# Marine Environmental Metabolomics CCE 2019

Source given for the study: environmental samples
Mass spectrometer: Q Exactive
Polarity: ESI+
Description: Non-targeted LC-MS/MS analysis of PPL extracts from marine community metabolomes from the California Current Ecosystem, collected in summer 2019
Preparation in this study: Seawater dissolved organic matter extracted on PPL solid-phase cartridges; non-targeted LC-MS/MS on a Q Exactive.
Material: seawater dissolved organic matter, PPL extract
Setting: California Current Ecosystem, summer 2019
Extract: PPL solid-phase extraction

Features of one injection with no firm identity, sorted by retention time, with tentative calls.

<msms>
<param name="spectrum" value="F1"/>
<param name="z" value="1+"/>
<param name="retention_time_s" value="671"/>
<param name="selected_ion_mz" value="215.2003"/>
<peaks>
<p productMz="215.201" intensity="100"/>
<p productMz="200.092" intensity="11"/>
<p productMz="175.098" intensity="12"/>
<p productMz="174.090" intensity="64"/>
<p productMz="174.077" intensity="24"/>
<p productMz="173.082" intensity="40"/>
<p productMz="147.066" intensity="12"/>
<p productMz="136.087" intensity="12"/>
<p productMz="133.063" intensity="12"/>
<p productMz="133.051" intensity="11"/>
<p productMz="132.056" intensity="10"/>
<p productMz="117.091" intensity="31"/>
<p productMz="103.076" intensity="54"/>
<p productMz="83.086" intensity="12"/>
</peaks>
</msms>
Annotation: Tentative composition C13H27O2+.

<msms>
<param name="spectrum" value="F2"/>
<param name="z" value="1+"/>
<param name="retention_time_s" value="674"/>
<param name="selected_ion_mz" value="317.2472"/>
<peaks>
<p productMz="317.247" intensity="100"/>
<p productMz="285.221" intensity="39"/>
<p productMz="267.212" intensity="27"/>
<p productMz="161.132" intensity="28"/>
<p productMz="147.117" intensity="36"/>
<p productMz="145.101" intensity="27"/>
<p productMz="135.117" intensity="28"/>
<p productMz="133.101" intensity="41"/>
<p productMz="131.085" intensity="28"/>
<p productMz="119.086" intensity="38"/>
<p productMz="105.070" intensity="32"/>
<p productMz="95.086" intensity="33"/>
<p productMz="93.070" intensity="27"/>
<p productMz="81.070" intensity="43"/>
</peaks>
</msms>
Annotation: Losses from the precursor: CH4O to 285.221. Small ions: 147.117 C11H15+, 135.117 C10H15+, 133.101 C10H13+, 131.085 C10H11+, 119.086 C9H11+, 105.070 C8H9+, 95.086 C7H11+, 93.070 C7H9+, 81.070 C6H9+. No confident formula. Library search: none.

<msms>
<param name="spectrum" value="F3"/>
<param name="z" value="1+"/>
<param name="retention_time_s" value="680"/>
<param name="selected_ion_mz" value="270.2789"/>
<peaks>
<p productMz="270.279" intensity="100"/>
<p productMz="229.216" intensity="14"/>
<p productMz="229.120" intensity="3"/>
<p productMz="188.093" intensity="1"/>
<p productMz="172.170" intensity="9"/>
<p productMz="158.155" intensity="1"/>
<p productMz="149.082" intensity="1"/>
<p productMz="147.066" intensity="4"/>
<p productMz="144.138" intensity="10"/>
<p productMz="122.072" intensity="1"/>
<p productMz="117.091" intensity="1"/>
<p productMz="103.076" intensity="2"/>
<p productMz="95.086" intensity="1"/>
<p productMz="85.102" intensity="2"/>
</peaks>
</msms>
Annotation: The ion is C17H36NO+. A better scan would help confirm this.

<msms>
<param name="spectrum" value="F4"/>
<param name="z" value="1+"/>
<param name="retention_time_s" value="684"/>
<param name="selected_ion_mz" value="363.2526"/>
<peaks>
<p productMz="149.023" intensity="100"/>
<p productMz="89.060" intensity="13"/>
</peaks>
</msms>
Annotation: [M+H]+ of C22H34O4; a weak lead is Diheptyl phthalate, CCCCCCCOC(=O)c1ccccc1C(=O)OCCCCCCC or something close to it. Class: Benzene and substituted derivatives. Estimated probability 0.64.
Structure candidates for C22H34O4 [M+H]+, most likely first: Diisoheptyl phthalate, CC(C)CCCCOC(=O)c1ccccc1C(=O)OCCCCC(C)C 0.08 | Diheptyl phthalate, CCCCCCCOC(=O)c1ccccc1C(=O)OCCCCCCC 0.05 | something else 0.87
Peak assignments: 149.023 C8H5O3+

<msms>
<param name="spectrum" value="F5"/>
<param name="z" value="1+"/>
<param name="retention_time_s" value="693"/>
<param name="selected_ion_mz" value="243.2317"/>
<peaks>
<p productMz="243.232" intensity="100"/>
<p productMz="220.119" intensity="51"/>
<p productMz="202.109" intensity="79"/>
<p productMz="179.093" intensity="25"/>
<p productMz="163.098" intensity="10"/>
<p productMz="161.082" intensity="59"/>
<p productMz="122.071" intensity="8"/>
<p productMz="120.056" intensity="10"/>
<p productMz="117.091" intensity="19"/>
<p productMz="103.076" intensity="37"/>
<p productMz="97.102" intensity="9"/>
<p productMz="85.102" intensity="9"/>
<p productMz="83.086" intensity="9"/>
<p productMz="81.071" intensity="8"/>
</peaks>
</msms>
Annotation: C15H31O2+; most likely C15H30O2 as [M+H]+. No structure assigned. Much of the strong signal is not assigned to this ion.

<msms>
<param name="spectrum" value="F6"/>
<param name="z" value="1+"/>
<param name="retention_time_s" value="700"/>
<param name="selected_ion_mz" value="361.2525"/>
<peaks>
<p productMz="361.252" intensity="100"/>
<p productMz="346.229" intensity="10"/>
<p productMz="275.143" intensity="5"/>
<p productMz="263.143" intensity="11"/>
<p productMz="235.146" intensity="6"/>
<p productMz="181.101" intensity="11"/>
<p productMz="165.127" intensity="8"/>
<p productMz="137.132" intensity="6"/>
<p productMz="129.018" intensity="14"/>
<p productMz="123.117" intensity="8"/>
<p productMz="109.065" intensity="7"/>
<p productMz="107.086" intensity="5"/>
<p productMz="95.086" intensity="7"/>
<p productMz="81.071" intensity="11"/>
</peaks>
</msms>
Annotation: Small ions: 123.117 C9H15+, 109.065 C7H9O+, 107.086 C8H11+, 95.086 C7H11+, 81.071 C6H9+. No confident formula. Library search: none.

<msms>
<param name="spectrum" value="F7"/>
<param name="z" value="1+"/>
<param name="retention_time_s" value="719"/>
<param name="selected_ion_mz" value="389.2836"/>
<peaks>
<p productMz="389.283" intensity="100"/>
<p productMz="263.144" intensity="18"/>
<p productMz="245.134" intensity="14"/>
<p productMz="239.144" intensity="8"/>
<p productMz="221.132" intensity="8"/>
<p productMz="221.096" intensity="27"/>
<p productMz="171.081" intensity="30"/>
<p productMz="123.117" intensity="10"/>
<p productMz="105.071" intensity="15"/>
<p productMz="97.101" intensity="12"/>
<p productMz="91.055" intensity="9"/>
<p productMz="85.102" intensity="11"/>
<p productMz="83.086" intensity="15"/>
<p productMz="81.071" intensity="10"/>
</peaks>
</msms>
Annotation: Tentative formulas, best first: C28H37O+ 0.87. Under C28H37O+: assigned ions: 263.144 C19H19O+, 245.134 C19H17+, 239.144 C17H19O+, 221.096 C16H13O+, 171.081 C12H11O+, 123.117 C9H15+, 105.071 C8H9+, 97.101 C7H13+, 91.055 C7H7+, 85.102 C6H13+, 83.086 C6H11+, 81.071 C6H9+. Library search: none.

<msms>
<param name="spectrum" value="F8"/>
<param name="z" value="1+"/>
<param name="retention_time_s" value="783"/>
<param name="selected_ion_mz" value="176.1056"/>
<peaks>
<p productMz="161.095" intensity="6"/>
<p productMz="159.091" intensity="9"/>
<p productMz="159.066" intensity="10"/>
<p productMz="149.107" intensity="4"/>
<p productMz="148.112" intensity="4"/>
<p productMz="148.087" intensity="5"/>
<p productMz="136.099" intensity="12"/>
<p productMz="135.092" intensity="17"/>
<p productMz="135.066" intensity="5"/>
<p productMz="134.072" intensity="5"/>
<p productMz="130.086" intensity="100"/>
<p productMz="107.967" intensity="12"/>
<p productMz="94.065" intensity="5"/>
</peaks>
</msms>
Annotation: Small ions: 135.092 C8H11N2+, 134.072 C7H8N3+. No confident formula. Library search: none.
